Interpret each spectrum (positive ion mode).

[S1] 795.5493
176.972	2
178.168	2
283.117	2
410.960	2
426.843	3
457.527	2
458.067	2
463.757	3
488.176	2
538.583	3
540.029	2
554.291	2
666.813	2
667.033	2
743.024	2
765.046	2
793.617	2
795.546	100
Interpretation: Best ion formula, uncertain: C39H80NaO14+. Another ion of the same compound would help confirm this. tR 5.7 min.

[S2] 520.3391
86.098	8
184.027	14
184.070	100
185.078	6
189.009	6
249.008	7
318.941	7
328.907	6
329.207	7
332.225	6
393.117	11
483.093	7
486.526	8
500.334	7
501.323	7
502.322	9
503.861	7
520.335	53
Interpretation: Ion formula C26H51NO7P+; adduct and structure open. tR 5.7 min.

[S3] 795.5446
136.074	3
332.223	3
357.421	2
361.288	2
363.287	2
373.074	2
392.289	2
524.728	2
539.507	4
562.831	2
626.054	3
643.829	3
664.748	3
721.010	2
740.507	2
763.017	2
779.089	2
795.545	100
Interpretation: Best ion formula, uncertain: C39H80NaO14+. Another ion of the same compound would help confirm this. tR 5.7 min.

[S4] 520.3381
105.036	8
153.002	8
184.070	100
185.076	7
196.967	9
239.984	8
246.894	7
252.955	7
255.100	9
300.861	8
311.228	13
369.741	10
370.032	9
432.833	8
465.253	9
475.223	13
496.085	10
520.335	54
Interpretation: Best ion formula, uncertain: C26H51NO7P+. tR 5.7 min.

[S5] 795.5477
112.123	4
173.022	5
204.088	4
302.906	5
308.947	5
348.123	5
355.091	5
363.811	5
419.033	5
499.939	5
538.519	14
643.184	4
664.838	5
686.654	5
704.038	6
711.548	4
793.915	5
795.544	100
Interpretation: Best ion formula, uncertain: C39H80NaO14+. Another ion of the same compound would help confirm this. tR 5.7 min.

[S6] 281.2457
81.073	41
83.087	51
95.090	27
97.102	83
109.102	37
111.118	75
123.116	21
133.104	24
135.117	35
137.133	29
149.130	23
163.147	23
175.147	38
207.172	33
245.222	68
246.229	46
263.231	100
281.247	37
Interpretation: Ion formula C18H33O2+; adduct and structure open. This scan alone may not settle the call. tR 5.9 min.

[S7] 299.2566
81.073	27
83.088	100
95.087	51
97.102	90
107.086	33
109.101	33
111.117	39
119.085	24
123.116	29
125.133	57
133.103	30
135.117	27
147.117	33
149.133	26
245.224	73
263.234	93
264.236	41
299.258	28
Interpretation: Likely formula C18H34O3 ([M+H]+, ion C18H35O3+). Confidence 0.77. tR 5.9 min.
Annotated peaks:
- 299.258 = C18H35O3+ precursor
- 263.234 = C18H31O+
- 149.133 = C11H17+
- 147.117 = C11H15+
- 135.117 = C10H15+
- 125.133 = C9H17+
- 123.116 = C9H15+
- 119.085 = C9H11+
- 111.117 = C8H15+
- 109.101 = C8H13+
- 107.086 = C8H11+
- 97.102 = C7H13+
Ranked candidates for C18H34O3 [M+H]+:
- FA 18:1+1O, CCCCCCCCC1OC1CCCCCCCC(=O)O 0.30
- 10-Oxooctadecanoic acid, CCCCCCCCC(=O)CCCCCCCCC(=O)O 0.05
- 12-Oxooctadecanoic acid, CCCCCCC(=O)CCCCCCCCCCC(=O)O 0.04
- not listed 0.61

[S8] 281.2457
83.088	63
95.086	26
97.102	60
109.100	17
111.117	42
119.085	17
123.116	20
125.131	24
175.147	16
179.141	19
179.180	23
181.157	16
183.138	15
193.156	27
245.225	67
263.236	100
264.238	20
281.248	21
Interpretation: Likely formula C18H32O2 ([M+H]+, ion C18H33O2+). Confidence 0.83. tR 5.9 min.
Annotated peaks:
- 281.248 = C18H33O2+ precursor
- 263.236 = C18H31O+
- 245.225 = C18H29+
- 183.138 = C11H19O2+
- 181.157 = C12H21O+
- 179.180 = C13H23+
- 125.131 = C9H17+
- 123.116 = C9H15+
- 119.085 = C9H11+
- 111.117 = C8H15+
- 109.100 = C8H13+
- 95.086 = C7H11+

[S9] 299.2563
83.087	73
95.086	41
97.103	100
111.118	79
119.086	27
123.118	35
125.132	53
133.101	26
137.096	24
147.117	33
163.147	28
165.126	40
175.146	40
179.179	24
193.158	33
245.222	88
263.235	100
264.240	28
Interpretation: Ion formula C18H35O3+; adduct and structure open. Likely class: Fatty Acyls. Confidence 1.00. tR 5.9 min.
Annotated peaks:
- 263.235 = C18H31O+
- 179.179 = C13H23+
- 163.147 = C12H19+
- 147.117 = C11H15+
- 137.096 = C9H13O+
- 133.101 = C10H13+
- 125.132 = C9H17+
- 119.086 = C9H11+
- 111.118 = C8H15+
- 95.086 = C7H11+
- 83.087 = C6H11+

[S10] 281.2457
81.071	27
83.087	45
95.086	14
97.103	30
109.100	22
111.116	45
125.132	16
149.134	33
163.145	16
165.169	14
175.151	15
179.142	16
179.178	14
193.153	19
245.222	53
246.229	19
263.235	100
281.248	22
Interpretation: Ion formula C18H33O2+; adduct and structure open. This scan alone may not settle the call. tR 5.9 min.

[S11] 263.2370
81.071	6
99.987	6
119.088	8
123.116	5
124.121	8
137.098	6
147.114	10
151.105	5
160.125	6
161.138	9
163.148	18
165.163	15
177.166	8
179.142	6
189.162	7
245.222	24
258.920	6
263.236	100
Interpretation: Likely formula C18H30O ([M+H]+, ion C18H31O+). tR 6.0 min.

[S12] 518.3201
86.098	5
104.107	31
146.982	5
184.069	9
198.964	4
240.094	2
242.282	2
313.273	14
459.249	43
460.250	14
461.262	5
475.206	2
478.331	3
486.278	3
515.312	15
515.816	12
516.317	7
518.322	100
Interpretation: Tentatively the lipid LPC 16:0 (C24H50NO7P, [M+Na]+). Confidence 0.66. tR 6.1 min.
Annotated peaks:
- 518.322 = C24H50NNaO7P+ precursor
- 478.331 = C24H49NO6P+
- 461.262 = C21H43NaO7P+
- 459.249 = C21H41NaO7P+
- 313.273 = C19H37O3+
- 242.282 = C16H36N+
- 146.982 = C2H5NaO4P+
- 104.107 = C5H14NO+

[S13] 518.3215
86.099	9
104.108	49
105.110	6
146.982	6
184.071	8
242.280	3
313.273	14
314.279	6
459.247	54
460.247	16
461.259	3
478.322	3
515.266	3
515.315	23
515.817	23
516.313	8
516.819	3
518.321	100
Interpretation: Tentatively the lipid LPC 16:0 (C24H50NO7P, [M+Na]+). Confidence 0.67. tR 6.1 min.
Annotated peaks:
- 518.321 = C24H50NNaO7P+ precursor
- 459.247 = C21H41NaO7P+
- 313.273 = C19H37O3+
- 146.982 = C2H5NaO4P+
- 104.108 = C5H14NO+

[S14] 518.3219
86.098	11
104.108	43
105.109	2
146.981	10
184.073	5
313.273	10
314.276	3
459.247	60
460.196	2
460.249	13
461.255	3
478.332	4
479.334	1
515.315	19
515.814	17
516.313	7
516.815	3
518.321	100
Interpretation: Tentatively the lipid LPC 16:0 (C24H50NO7P, [M+Na]+). Confidence 0.68. tR 6.1 min.
Annotated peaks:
- 518.321 = C24H50NNaO7P+ precursor
- 478.332 = C24H49NO6P+
- 459.247 = C21H41NaO7P+
- 313.273 = C19H37O3+
- 146.981 = C2H5NaO4P+
- 104.108 = C5H14NO+

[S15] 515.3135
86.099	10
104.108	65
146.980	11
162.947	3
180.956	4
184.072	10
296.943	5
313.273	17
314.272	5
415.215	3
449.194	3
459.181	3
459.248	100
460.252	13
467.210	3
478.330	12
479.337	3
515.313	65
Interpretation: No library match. No formula scored well. Losses from the precursor: C4H8 to 459.248. Fragments with one fitting formula: 104.108 C5H14NO+. tR 6.1 min.

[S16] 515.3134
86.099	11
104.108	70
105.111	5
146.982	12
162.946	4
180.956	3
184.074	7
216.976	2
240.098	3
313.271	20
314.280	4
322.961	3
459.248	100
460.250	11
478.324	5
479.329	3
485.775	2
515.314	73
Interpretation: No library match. No formula scored well. Losses from the precursor: C4H8 to 459.248. Fragments with one fitting formula: 104.108 C5H14NO+. tR 6.1 min.

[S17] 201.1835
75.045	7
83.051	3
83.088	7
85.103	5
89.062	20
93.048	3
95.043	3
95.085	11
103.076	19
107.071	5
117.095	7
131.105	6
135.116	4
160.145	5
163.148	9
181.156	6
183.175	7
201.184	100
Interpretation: Best ion formula, uncertain: C12H25O2+. This scan alone may not settle the call. tR 6.1 min.

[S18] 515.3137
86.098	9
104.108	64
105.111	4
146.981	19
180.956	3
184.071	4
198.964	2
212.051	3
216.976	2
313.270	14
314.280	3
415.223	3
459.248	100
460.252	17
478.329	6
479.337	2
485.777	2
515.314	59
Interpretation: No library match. No formula scored well. Losses from the precursor: C4H8 to 459.248. Fragments with one fitting formula: 104.108 C5H14NO+, 86.098 C5H12N+. tR 6.1 min.

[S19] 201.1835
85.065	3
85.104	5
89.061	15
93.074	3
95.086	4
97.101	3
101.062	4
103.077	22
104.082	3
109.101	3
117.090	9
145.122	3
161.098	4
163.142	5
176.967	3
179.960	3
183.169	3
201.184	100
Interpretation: Best ion formula, uncertain: C12H25O2+. tR 6.1 min.

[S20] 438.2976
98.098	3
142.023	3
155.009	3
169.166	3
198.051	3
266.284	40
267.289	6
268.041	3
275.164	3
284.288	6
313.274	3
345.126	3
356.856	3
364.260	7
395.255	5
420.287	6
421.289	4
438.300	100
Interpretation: Tentatively the lipid LPE O-16:1 (C21H44NO6P, [M+H]+). Confidence 0.59. tR 6.1 min.
Annotated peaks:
- 438.300 = C21H45NO6P+ precursor
- 420.287 = C21H43NO5P+
- 395.255 = C19H40O6P+
- 364.260 = C18H39NO4P+
- 313.274 = C19H37O3+
- 266.284 = C18H36N+
- 198.051 = C5H13NO5P+
- 155.009 = C3H8O5P+

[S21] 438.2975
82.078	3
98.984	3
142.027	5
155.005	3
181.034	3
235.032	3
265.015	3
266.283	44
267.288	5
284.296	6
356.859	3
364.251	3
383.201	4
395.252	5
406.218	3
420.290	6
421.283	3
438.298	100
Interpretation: Tentatively the lipid LPE O-16:1 (C21H44NO6P, [M+H]+). Confidence 0.69. tR 6.2 min.
Annotated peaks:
- 438.298 = C21H45NO6P+ precursor
- 420.290 = C21H43NO5P+
- 395.252 = C19H40O6P+
- 284.296 = C18H38NO+
- 266.283 = C18H36N+
- 142.027 = C2H9NO4P+
- 98.984 = H4O4P+

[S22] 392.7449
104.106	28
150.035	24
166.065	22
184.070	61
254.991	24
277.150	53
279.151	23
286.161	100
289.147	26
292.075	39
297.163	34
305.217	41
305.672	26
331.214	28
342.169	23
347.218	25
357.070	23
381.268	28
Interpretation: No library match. No formula scored well. Fragments with one fitting formula: 104.106 C5H14NO+. tR 6.2 min.

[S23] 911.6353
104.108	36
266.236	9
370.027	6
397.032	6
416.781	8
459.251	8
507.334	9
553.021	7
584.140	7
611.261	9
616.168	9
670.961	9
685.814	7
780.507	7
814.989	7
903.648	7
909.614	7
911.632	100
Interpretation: Best ion formula, uncertain: C45H92NaO16+. Another ion of the same compound would help confirm this. tR 6.2 min.

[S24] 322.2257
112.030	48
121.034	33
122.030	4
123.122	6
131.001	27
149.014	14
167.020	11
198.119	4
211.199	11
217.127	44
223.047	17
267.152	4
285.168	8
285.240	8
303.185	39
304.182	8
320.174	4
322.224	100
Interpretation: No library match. No formula scored well. tR 6.2 min.

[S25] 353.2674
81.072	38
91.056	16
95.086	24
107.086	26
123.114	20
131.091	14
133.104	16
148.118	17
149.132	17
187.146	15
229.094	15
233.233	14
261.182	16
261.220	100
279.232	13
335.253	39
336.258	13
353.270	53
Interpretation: Best ion formula, uncertain: C21H37O4+. tR 6.3 min.

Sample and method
Source: Homo sapiens
MS platform: impact
Clinical group: healthy
Material: feces
Method: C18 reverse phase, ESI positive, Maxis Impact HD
Extract: ethanol-water (9:1)
Time: day 2
Dataset: Malawi Legume Study
Repository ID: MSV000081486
